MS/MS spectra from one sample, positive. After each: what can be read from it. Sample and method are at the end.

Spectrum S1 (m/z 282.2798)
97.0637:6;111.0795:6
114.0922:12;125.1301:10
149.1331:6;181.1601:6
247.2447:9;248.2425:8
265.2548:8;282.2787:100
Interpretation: Ion formula C18H36NO+; adduct and structure open. RT = 7.2 min

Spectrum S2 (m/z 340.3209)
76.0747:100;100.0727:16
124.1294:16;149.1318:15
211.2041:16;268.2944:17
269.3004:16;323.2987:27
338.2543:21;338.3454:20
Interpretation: By mass alone: 76.0747 C3H10NO+. Ranked ion formulas (unconfirmed): C21H42NO2+ (35% of fragment height). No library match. RT = 7.2 min

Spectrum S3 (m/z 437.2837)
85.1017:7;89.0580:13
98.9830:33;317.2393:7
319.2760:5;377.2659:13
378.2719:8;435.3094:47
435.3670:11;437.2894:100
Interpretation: By mass alone: 85.1017 C6H13+. Formula: undetermined. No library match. RT = 7.3 min

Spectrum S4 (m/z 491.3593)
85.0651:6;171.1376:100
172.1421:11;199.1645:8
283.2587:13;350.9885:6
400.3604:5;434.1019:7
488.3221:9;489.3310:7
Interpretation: Tentative composition C26H51O8+. This scan alone may not settle the call. RT = 7.3 min.
Possible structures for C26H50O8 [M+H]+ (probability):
- 0.11 CCCCCCCCCCCCCCCC(=O)OCCOCCOCCOCCOCC(=O)O
- 0.04 CCCCC(CC)C(=O)OCCOCCOCCOCCOCCOC(=O)C(CC)CCCC
- 0.03 CCCCCCCC(=O)OCCOCCOCCOCCOCCOC(=O)CCCCCCC
- 0.03 CCCCCCCC(=O)OCCOCCOCCOCCOCCOC(=O)C(CC)CCCC
- 0.79 not listed
Annotated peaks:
- 85.0651: C5H9O+
- 171.1376: C10H19O2+

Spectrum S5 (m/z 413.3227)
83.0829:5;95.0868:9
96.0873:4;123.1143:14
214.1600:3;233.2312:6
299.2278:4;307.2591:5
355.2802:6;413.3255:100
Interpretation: Tentative composition C22H46NaO5+. Another ion of the same compound would help confirm this. RT = 7.3 min

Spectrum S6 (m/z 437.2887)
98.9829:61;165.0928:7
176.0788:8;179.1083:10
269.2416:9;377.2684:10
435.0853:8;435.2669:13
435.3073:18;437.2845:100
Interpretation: Tentative composition C23H42NaO6+. This scan alone may not settle the call. RT = 7.3 min

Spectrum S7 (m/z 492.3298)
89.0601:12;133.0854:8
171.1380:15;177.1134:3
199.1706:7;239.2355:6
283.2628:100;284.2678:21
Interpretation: Tentative composition C28H46NO6+. This scan alone may not settle the call. RT = 7.3 min.
Annotated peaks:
- 171.1380: C10H19O2+
- 239.2355: C16H31O+
- 283.2628: C18H35O2+

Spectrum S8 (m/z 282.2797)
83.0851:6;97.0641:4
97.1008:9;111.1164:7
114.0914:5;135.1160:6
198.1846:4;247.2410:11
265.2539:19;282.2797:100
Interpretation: Ion formula C18H36NO+; adduct and structure open. RT = 7.2 min.
Annotated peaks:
- 83.0851: C6H11+
- 97.0641: C6H9O+
- 97.1008: C7H13+
- 111.1164: C8H15+
- 114.0914: C6H12NO+
- 135.1160: C10H15+
- 198.1846: C12H24NO+ (C6H12 lost)
- 247.2410: C18H31+ (H2O + NH3 lost)
- 282.2797: C18H36NO+ precursor

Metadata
Organism: Homo sapiens
Acquired on: maXis impact HD
Study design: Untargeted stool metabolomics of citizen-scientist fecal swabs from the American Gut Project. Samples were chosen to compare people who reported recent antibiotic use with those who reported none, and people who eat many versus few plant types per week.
Extract: 90% ethanol-water
Material: stool (fecal swab)
Method: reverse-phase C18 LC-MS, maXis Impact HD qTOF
Study: American Gut Phase 1 - Metabolomics
Tags: human, stool, fecal, metabolome
Repository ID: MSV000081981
